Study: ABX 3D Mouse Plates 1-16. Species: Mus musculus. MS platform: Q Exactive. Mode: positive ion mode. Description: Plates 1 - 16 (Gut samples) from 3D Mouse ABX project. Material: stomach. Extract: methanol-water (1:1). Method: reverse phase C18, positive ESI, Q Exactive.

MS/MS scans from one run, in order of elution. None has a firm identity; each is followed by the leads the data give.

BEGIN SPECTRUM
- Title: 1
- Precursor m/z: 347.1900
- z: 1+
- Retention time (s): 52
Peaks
56.0500 (6) C3H6N+
60.0450 (9) C2H6NO+
70.0655 (61) C4H8N+
72.0811 (44) C4H10N+
74.0604 (6) C3H8NO+
84.0446 (20) C4H6NO+
84.0810 (47) C5H10N+
86.0966 (100) C5H12N+
87.0555 (5) C3H7N2O+
87.1001 (5)
88.0396 (5) C3H6NO2+
102.0550 (20) C4H8NO2+
105.0655 (5) C3H9N2O2+
110.0714 (25) C5H8N3+
120.0808 (19) C8H10N+
129.1022 (50)
130.0504 (5) C5H8NO3+
130.0863 (37) C6H12NO2+
132.1017 (8) C6H14NO2+
136.0618 (22)
136.0758 (6) C8H10NO+
144.0652 (5) C6H10NO3+
147.1130 (43) C6H15N2O2+
159.0765 (5) C6H11N2O3+
169.1340 (8) C9H17N2O+
171.0768 (8) C7H11N2O3+
173.0924 (17) C7H13N2O3+
173.1284 (19) C8H17N2O2+
185.1649 (5) C10H21N2O+
189.0873 (15) C7H13N2O4+
197.1287 (5) C10H17N2O2+
199.0695 (7)
201.1237 (9) C9H17N2O3+
234.1464 (5)
329.1829 (5) C14H25N4O5+ (loss of H2O)
347.1923 (21) C14H27N4O6+ precursor
END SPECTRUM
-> C14H27N4O6+; most likely C14H26N4O6 as [M+H]+. No structure assigned.

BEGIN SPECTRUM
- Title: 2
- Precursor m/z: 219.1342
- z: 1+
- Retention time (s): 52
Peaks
56.0502 (3)
57.9125 (1)
60.0449 (91) C2H6NO+
70.0656 (13) C4H8N+
70.9320 (1)
72.0813 (12) C4H10N+
74.0607 (6) C3H8NO+
84.0448 (3)
84.0812 (5) C5H10N+
84.9599 (2)
85.0290 (3)
86.0966 (100) C5H12N+
87.0558 (9) C3H7N2O+
87.1001 (3)
90.0551 (11) C3H8NO2+
107.0834 (1)
120.0810 (55) C8H10N+ (loss of CH9NO4)
128.1071 (3)
132.1020 (89) C6H14NO2+ (loss of C3H5NO2)
143.0822 (6) C6H11N2O2+ (loss of C3H8O2)
173.1288 (58) C8H17N2O2+ (loss of CH2O2)
201.1243 (8) C9H17N2O3+ (loss of H2O)
219.1337 (14) C9H19N2O4+ precursor
END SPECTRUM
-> C9H19N2O4+; most likely C9H18N2O4 as [M+H]+. No structure assigned.
Ranked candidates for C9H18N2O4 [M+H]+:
- Serylleucine, CC(C)CC(NC(=O)C(N)CO)C(=O)O 30%
- Ser-Ile, CCC(C)C(NC(=O)C(N)CO)C(=O)O 13%
- something else 57%

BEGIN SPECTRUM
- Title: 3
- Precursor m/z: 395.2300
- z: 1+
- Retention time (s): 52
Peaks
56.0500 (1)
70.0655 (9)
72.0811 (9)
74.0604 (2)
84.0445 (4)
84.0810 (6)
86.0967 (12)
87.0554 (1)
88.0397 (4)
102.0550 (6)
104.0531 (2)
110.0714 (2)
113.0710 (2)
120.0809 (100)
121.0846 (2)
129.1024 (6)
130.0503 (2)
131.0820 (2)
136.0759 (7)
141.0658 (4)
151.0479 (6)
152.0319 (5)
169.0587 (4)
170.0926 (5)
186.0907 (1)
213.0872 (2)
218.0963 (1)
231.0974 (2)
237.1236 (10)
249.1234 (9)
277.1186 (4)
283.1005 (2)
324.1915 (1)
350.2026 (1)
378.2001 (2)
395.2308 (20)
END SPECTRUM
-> Formula candidates: C19H31N4O5+ (93% of fragment height). Top candidate: [M+H]+ of C19H30N4O5. Under C19H31N4O5+: assigned ions: 249.1234 C13H17N2O3+, 237.1236 C12H17N2O3+, 170.0926 C7H12N3O2+, 136.0759 C8H10NO+, 120.0809 C8H10N+, 102.0550 C4H8NO2+, 88.0397 C3H6NO2+, 86.0967 C5H12N+, 84.0810 C5H10N+, 72.0811 C4H10N+, 70.0655 C4H8N+.

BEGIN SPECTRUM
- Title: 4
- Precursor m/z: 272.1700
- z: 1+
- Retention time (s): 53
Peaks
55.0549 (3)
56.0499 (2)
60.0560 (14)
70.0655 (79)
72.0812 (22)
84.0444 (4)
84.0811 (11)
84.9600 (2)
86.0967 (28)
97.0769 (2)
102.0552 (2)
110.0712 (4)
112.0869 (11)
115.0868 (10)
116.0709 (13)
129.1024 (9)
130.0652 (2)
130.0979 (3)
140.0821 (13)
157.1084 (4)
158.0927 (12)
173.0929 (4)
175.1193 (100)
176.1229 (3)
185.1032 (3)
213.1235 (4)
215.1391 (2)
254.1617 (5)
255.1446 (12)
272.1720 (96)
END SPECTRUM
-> Neutral losses: NH3 to 255.1446. By mass alone: 140.0821 C6H10N3O+, 116.0709 C5H10NO2+, 115.0868 C5H11N2O+, 112.0869 C5H10N3+, 86.0967 C5H12N+, 84.0811 C5H10N+, 72.0812 C4H10N+, 70.0655 C4H8N+.

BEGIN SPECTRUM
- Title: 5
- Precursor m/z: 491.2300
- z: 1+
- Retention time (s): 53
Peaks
56.0500 (10) C3H6N+
70.0656 (53) C4H8N+
72.0812 (39) C4H10N+
74.0604 (14) C3H8NO+
75.0192 (6)
84.0447 (30) C4H6NO+
84.0810 (42) C5H10N+
86.0966 (100) C5H12N+
87.0555 (14) C3H7N2O+
87.0997 (8)
88.0394 (8) C3H6NO2+
101.0711 (11) C4H9N2O+
102.0550 (17) C4H8NO2+
104.0526 (26) C4H10NS+
110.0713 (16) C5H8N3+
129.0660 (12) C5H9N2O2+
129.1025 (64)
130.0497 (10) C5H8NO3+
130.1053 (8)
132.0769 (13) C4H10N3O2+
147.0765 (14) C5H11N2O3+
173.1287 (9) C8H17N2O2+
181.0611 (9) C8H9N2O3+
183.1130 (10) C9H15N2O2+
201.0869 (9) C8H13N2O4+
203.1032 (9)
209.0563 (10)
226.0829 (10) C9H12N3O4+
230.1147 (8) C9H16N3O4+
243.1104 (14) C11H17NO5+•
246.1803 (9)
326.9518 (8)
END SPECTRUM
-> Ion formula probably C19H35N6O7S+. This spectrum alone may not be enough to confirm it.

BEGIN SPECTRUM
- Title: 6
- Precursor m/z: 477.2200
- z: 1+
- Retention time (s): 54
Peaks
60.0448 (8) C2H6NO+
70.0655 (59) C4H8N+
72.0811 (84) C4H10N+
74.0603 (20) C3H8NO+
84.0446 (21) C4H6NO+
84.0809 (27) C5H10N+
86.0966 (100) C5H12N+
87.0559 (6) C3H7N2O+
87.0998 (7)
101.0710 (9) C4H9N2O+
102.0550 (28) C4H8NO2+
110.0713 (12) C5H8N3+
120.0806 (7) C8H10N+
129.1026 (44)
130.0498 (6) C5H8NO3+
131.0816 (7) C5H11N2O2+
132.1020 (10) C6H14NO2+
147.0759 (9) C5H11N2O3+
147.1129 (6) C6H15N2O2+
155.1181 (8) C8H15N2O+
159.0768 (9) C6H11N2O3+
171.0772 (7) C7H11N2O3+
173.1289 (47) C8H17N2O2+
174.1326 (6)
178.0590 (48) C6H9N3NaO2+
183.1131 (11) C9H15N2O2+
189.0875 (7) C7H13N2O4+
197.1286 (7) C10H17N2O2+
201.1230 (43) C9H17N2O3+
227.0791 (21) C11H12N2NaO2+
237.0656 (7) C14H9N2O2+
248.1637 (6)
270.1458 (9)
340.1635 (86) C17H23N3NaO3+
341.1691 (6)
477.2172 (43) C23H30N6NaO4+ precursor
END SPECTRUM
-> Ion formula probably C23H30N6NaO4+. Another ion of the same compound would help confirm this.

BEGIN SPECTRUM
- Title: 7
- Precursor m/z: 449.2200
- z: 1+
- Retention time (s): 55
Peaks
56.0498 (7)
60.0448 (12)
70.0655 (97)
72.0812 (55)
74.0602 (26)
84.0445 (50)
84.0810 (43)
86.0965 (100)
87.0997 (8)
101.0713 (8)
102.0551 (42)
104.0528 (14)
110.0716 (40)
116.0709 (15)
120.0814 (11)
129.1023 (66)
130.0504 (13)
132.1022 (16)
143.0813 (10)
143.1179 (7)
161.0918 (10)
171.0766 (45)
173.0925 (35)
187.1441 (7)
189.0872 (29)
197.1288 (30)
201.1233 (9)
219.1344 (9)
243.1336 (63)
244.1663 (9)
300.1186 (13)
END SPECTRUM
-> Formula candidates: C22H30FN4O5+ (97% of fragment height). Top candidate: [M+H]+ of C22H29FN4O5. Under C22H30FN4O5+: fragment formulas: 300.1186 C21H15FN+, 244.1663 C11H22N3O3+, 243.1336 C11H19N2O4+, 219.1344 C9H19N2O4+, 201.1233 C9H17N2O3+, 197.1288 C10H17N2O2+, 189.0872 C7H13N2O4+, 187.1441 C9H19N2O2+, 173.0925 C7H13N2O3+, 171.0766 C7H11N2O3+, 161.0918 C6H13N2O3+, 143.1179 C7H15N2O+, 143.0813 C6H11N2O2+, 132.1022 C6H14NO2+, 130.0504 C5H8NO3+, 116.0709 C5H10NO2+, 102.0551 C4H8NO2+, 101.0713 C4H9N2O+, 86.0965 C5H12N+, 84.0810 C5H10N+, 84.0445 C4H6NO+, 74.0602 C3H8NO+, 72.0812 C4H10N+, 70.0655 C4H8N+, 60.0448 C2H6NO+, 56.0498 C3H6N+.

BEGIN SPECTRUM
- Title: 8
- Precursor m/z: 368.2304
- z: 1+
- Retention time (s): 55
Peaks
56.0500 (6) C3H6N+
60.0449 (5) C2H6NO+
70.0655 (30) C4H8N+
72.0810 (22) C4H10N+
84.0447 (10) C4H6NO+
84.0809 (16) C5H10N+
86.0966 (31) C5H12N+
102.0548 (6) C4H8NO2+
104.0530 (14)
110.0714 (100) C5H8N3+
116.0706 (4)
120.0808 (18) C8H10N+
129.1026 (19)
130.0868 (3)
136.0758 (16) C8H10NO+
138.0663 (3)
142.0474 (4)
156.0770 (69) C6H10N3O2+
157.0607 (3)
159.1129 (4)
164.1181 (5) C9H14N3+
166.0615 (27) C7H8N3O2+
166.0864 (5) C9H12NO2+
175.1200 (3)
185.1660 (4) C10H21N2O+
209.1397 (20) C10H17N4O+
220.1089 (18) C11H14N3O2+
223.1082 (6) C11H15N2O3+
223.1558 (10) C11H19N4O+
237.1352 (35) C11H17N4O2+
251.1514 (16) C12H19N4O2+
252.1533 (3)
255.1461 (4)
268.1270 (4)
269.1599 (18)
368.2278 (12) C17H30N5O4+ precursor
END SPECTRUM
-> C17H30N5O4+; most likely C17H29N5O4 as [M+H]+. No structure assigned. Likely class: Polypeptides.
Ranked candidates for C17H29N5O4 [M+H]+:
- CCC(C)C(NC(=O)C(Cc1cnc[nH]1)NC(=O)C(N)C(C)C)C(=O)O 14%
- CC(C)CC(NC(=O)C(Cc1cnc[nH]1)NC(=O)C(N)C(C)C)C(=O)O 7%
- something else 79%

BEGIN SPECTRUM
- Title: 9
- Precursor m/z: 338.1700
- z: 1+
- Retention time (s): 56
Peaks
56.0500 (5) C3H6N+
58.0658 (5) C3H8N+
70.0654 (62) C4H8N+
72.0810 (24) C4H10N+
84.0446 (25) C4H6NO+
84.0809 (43) C5H10N+
86.0966 (73) C5H12N+
88.0395 (7) C3H6NO2+
102.0550 (9) C4H8NO2+
110.0715 (22) C5H8N3+
120.0807 (100) C8H10N+
129.1022 (31)
136.0759 (26) C8H10NO+
166.0864 (11) C9H12NO2+
173.0924 (6) C7H13N2O3+
176.1079 (8) C11H14NO+
176.9021 (6)
191.1190 (9) C11H15N2O+
193.0968 (9) C10H13N2O2+
195.0742 (13)
219.1124 (6) C12H15N2O2+
221.1291 (23) C12H17N2O2+
223.0011 (7)
225.0851 (30)
274.1207 (6)
308.1583 (26)
338.1695 (81) C16H24N3O5+ precursor
END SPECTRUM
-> C16H24N3O5+; most likely C16H23N3O5 as [M+H]+. No structure assigned.

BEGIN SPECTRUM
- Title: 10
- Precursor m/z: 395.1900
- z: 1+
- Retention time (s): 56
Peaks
56.0500 (2)
70.0654 (8) C4H8N+
72.0811 (8) C4H10N+
74.0605 (4)
84.0447 (5) C4H6NO+
84.0811 (4) C5H10N+
86.0967 (10) C5H12N+
88.0395 (3)
102.0552 (4)
104.0531 (1)
110.0711 (2)
113.0709 (5) C5H9N2O+
120.0809 (100) C8H10N+
121.0845 (4)
129.1022 (4)
131.0818 (3)
136.0758 (7) C8H10NO+
141.0662 (3)
151.0480 (2)
152.0325 (3)
153.0666 (1)
159.0766 (2)
166.0862 (2)
169.0582 (4)
170.0924 (4)
187.1086 (2)
199.0871 (2)
237.1231 (12) C12H17N2O3+
249.1240 (4) C13H17N2O3+
249.1611 (2)
250.1185 (1)
277.1182 (2)
288.1339 (4)
350.2072 (2)
378.2012 (1)
395.1864 (3) C16H28N4NaO6+ precursor
END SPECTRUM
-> Ion formula probably C16H28N4NaO6+. Another ion of the same compound would help confirm this.

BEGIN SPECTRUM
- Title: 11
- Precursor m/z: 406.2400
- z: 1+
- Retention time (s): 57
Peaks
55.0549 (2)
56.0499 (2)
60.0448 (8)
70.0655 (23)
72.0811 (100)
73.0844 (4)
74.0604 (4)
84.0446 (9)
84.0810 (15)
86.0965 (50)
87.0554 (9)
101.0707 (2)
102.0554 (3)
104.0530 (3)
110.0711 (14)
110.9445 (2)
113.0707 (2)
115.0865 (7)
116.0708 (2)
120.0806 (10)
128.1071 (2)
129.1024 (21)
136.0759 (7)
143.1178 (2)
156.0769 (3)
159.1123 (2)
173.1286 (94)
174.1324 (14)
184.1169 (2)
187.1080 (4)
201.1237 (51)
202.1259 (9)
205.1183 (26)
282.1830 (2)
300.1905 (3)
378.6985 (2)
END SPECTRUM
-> By mass alone: 173.1286 C8H17N2O2+, 136.0759 C8H10NO+, 120.0806 C8H10N+, 115.0865 C5H11N2O+, 110.0711 C5H8N3+, 87.0554 C3H7N2O+, 86.0965 C5H12N+, 84.0810 C5H10N+, 84.0446 C4H6NO+, 72.0811 C4H10N+, 70.0655 C4H8N+, 60.0448 C2H6NO+.

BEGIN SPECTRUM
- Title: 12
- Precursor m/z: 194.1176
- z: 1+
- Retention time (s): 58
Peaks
58.0656 (20) C3H8N+
59.0733 (1)
70.0656 (1)
86.0965 (1)
107.0492 (3) C7H7O+ (loss of C4H9NO)
135.0441 (66) C8H7O2+ (loss of C3H9N)
136.0476 (1)
170.9143 (4)
188.9248 (13)
194.1177 (100) C11H16NO2+ precursor
END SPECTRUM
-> Tentatively (4-carboxyphenyl)methyl-trimethylazanium, C[N+](C)(C)Cc1ccc(C(=O)O)cc1 (C11H16NO2, [M]+).
Ranked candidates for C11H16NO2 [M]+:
- (4-carboxyphenyl)methyl-trimethylazanium, C[N+](C)(C)Cc1ccc(C(=O)O)cc1 57%
- (3-carboxyphenyl)methyl-trimethylazanium, C[N+](C)(C)Cc1cccc(C(=O)O)c1 6%
- something else 37%

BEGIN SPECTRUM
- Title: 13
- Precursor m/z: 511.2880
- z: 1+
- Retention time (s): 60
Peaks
55.0546 (5) C4H7+
70.0655 (36) C4H8N+
72.0810 (26) C4H10N+
81.9841 (5)
84.0446 (9) C4H6NO+
84.0811 (13) C5H10N+
85.9286 (5)
86.0967 (39) C5H12N+
102.0551 (23) C4H8NO2+
110.0714 (100) C5H8N3+
120.0808 (24) C8H10N+
120.1418 (7)
129.1023 (10)
136.0762 (22) C8H10NO+
140.0699 (6) C7H10NO2+
148.0611 (7)
156.0771 (11) C6H10N3O2+
173.0904 (6)
178.1336 (12) C10H16N3+
195.1047 (6)
215.1406 (6)
219.8524 (6)
223.1557 (61) C11H19N4O+
251.1516 (45) C14H21NO3+•
300.9554 (6)
341.1838 (9)
346.2267 (9)
362.8008 (6)
389.3036 (6) C21H37N6O+
407.6975 (6)
END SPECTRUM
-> Ion formula probably C23H39N6O7+. This spectrum alone may not be enough to confirm it.

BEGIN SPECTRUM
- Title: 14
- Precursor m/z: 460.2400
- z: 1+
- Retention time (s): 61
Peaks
70.0655 (34) C4H8N+
72.0811 (56) C4H10N+
84.0447 (16) C4H6NO+
84.0810 (27) C5H10N+
86.0966 (100) C5H12N+
87.0552 (4) C3H7N2O+
101.0711 (12) C4H9N2O+
102.0550 (12) C4H8NO2+
110.0716 (3)
129.0659 (11) C5H9N2O2+
129.1023 (52)
130.0499 (9) C5H8NO3+
147.0768 (9) C5H11N2O3+
147.1128 (9) C6H15N2O2+
155.0816 (7) C7H11N2O2+
169.0969 (3)
171.1137 (4)
173.0923 (4)
173.1287 (9) C8H17N2O2+
183.1126 (5) C9H15N2O2+
187.1069 (3)
187.1444 (4) C9H19N2O2+
197.1289 (5) C10H17N2O2+
197.1648 (3)
201.0892 (4)
201.1237 (8) C9H17N2O3+
211.1449 (3)
215.1381 (7)
219.1339 (4) C9H19N2O4+
228.1333 (3)
229.1180 (3)
241.0818 (3)
243.1344 (8) C11H19N2O4+
245.1136 (3)
247.1111 (4)
286.1759 (4)
END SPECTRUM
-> C19H34N5O8+; most likely C19H33N5O8 as [M+H]+. No structure assigned.

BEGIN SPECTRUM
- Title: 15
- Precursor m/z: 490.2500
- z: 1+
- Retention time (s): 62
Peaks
66.0797 (3)
70.0656 (24) C4H8N+
72.0811 (37) C4H10N+
74.0604 (18) C3H8NO+
84.0445 (16) C4H6NO+
84.0812 (8) C5H10N+
86.0966 (100) C5H12N+
101.0709 (14) C4H9N2O+
102.0552 (28) C4H8NO2+
104.0527 (4)
110.0714 (5) C5H8N3+
129.1024 (15)
132.1020 (8) C6H14NO2+
141.0651 (6)
141.8772 (4)
145.0974 (20) C6H13N2O2+
159.0761 (8) C6H11N2O3+
169.0607 (4) C7H9N2O3+
171.0905 (3)
173.0924 (18) C7H13N2O3+
177.8611 (4)
187.0714 (7) C7H11N2O4+
197.1292 (13) C10H17N2O2+
201.0869 (7) C8H13N2O4+
201.1235 (5) C9H17N2O3+
215.1403 (4)
231.0979 (5) C9H15N2O5+
254.1503 (4)
288.1218 (5)
300.1560 (4) C13H22N3O5+
331.8385 (4)
415.1023 (4)
419.0326 (4)
END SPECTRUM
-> Ion formula probably C20H36N5O9+. Another ion of the same compound would help confirm this.

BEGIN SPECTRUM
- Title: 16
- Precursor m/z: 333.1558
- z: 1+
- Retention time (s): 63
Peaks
60.0448 (4)
69.0704 (3)
70.0657 (24) C4H8N+
72.0811 (16) C4H10N+
84.0448 (11) C4H6NO+
84.0808 (18) C5H10N+
86.0965 (100) C5H12N+
87.0999 (3)
88.0393 (3)
99.0553 (30) C4H7N2O+
102.0550 (10) C4H8NO2+
104.0531 (3)
110.0713 (13) C5H8N3+
120.0809 (18) C8H10N+
129.1022 (12)
130.0653 (5) C9H8N+
130.0863 (3)
132.0809 (22) C9H10N+
136.0761 (4)
144.0811 (4) C10H10N+
157.0611 (3)
159.0919 (20) C10H11N2+
170.0600 (5) C11H8NO+
172.1161 (3)
173.0932 (3)
185.1076 (4)
185.1655 (10)
187.0867 (49) C11H11N2O+
199.1806 (19)
200.1858 (3)
213.1587 (3)
215.1392 (3)
217.1375 (5)
230.1294 (22) C13H16N3O+
245.0931 (10) C13H13N2O3+ (loss of C3H8N2O)
258.1241 (12) C14H16N3O2+ (loss of C2H5NO2)
END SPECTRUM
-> Likely CC(N)C(=O)NC(Cc1c[nH]c2ccccc12)C(=O)NCC(=O)O or a close isomer (C16H20N4O4, [M+H]+).
Ranked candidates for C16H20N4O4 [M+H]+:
- CC(N)C(=O)NC(Cc1c[nH]c2ccccc12)C(=O)NCC(=O)O 74%
- something else 26%
